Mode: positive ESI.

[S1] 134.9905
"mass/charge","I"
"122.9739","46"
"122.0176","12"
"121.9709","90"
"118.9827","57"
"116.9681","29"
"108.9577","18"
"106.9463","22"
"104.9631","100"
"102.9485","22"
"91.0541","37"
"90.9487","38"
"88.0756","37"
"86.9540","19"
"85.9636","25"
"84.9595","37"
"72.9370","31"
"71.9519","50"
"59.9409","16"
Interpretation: Likely inorganic or metal-containing ion. Eluted at 12.7 min.

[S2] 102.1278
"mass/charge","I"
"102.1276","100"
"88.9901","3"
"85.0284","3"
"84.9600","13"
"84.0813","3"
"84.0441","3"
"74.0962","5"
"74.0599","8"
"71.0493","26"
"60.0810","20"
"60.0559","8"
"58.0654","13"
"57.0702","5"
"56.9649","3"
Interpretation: The ion is C6H16N+. Eluted at 12.7 min.

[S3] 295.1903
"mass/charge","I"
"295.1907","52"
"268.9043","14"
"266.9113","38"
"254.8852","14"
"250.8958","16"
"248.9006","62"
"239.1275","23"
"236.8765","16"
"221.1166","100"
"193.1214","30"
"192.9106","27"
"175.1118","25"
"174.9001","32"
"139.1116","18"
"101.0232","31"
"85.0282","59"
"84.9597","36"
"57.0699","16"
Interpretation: Likely formula C17H26O4 ([M+H]+, ion C17H27O4+). Eluted at 12.8 min.

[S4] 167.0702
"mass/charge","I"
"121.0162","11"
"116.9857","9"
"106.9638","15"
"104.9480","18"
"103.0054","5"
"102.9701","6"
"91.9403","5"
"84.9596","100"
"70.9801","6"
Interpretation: Ion formula probably C9H11O3+. A better scan would help confirm this. Some main peaks are unassigned, so the spectrum may be mixed. Eluted at 12.8 min.

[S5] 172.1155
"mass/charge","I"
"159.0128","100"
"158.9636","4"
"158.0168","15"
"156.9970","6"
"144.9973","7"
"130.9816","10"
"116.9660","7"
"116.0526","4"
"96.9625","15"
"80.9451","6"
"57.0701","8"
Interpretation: Ion formula probably C9H18NS+. This ion alone may not settle the call. Some main peaks are unassigned, so the spectrum may be mixed. Eluted at 12.8 min.

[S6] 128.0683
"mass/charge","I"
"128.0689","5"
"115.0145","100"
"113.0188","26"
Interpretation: The ion is C4H11NNaO2+. This ion alone may not settle the call. Some main peaks are unassigned, so the spectrum may be mixed. Eluted at 12.8 min.

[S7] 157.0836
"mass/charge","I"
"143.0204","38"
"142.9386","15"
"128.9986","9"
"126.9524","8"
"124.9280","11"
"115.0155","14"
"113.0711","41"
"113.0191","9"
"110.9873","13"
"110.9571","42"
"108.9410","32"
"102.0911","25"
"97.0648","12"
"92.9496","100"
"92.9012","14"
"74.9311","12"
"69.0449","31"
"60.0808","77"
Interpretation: Ion formula probably C6H14NaO3+. This spectrum alone may not be enough to confirm it. Eluted at 12.8 min.

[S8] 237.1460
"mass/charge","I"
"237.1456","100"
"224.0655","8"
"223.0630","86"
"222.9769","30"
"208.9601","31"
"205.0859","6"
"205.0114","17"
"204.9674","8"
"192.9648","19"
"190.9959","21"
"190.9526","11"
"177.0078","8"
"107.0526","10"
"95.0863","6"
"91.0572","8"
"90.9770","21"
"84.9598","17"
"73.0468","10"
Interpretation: Likely siloxane background ion. Eluted at 12.8 min.

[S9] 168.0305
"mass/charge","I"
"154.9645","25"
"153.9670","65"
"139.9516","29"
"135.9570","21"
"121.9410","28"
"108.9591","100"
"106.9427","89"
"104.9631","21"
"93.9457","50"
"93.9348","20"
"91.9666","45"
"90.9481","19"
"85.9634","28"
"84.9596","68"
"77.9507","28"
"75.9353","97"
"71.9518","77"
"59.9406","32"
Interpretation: Likely inorganic or metal-containing ion. Eluted at 12.8 min.

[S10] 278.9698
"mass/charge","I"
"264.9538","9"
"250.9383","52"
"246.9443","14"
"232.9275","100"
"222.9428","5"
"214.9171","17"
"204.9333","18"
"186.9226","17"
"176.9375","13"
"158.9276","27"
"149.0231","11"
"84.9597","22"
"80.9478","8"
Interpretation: Likely inorganic or metal-containing ion. Eluted at 12.8 min.

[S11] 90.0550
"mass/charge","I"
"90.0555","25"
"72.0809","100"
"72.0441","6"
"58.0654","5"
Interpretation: The ion is C3H8NO2+. Some main peaks are unassigned, so the spectrum may be mixed. Eluted at 12.8 min.

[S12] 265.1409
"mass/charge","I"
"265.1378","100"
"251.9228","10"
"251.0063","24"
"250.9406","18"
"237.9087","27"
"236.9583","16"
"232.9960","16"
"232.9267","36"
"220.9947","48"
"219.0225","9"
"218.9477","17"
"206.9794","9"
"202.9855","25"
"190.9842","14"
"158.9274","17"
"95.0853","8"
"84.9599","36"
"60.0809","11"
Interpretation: No annotation. Eluted at 12.8 min.

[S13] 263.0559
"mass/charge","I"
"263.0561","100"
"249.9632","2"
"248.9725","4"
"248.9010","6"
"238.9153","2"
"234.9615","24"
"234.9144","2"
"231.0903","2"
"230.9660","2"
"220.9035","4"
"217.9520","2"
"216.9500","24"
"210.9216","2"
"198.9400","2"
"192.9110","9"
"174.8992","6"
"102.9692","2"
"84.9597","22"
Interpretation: Likely inorganic or metal-containing ion. Eluted at 12.8 min.

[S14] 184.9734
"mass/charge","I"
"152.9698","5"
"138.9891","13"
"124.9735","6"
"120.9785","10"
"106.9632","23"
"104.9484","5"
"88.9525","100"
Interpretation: Likely inorganic or metal-containing ion. Eluted at 12.8 min.

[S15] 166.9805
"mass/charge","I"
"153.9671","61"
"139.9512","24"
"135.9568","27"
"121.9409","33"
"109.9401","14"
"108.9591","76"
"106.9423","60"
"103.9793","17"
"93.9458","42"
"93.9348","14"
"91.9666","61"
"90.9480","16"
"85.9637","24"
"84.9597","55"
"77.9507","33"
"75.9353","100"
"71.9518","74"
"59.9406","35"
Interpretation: Likely inorganic or metal-containing ion. Eluted at 12.8 min.

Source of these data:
Species named by the depositors: Mus musculus
Acquired on: Q Exactive HF
Project: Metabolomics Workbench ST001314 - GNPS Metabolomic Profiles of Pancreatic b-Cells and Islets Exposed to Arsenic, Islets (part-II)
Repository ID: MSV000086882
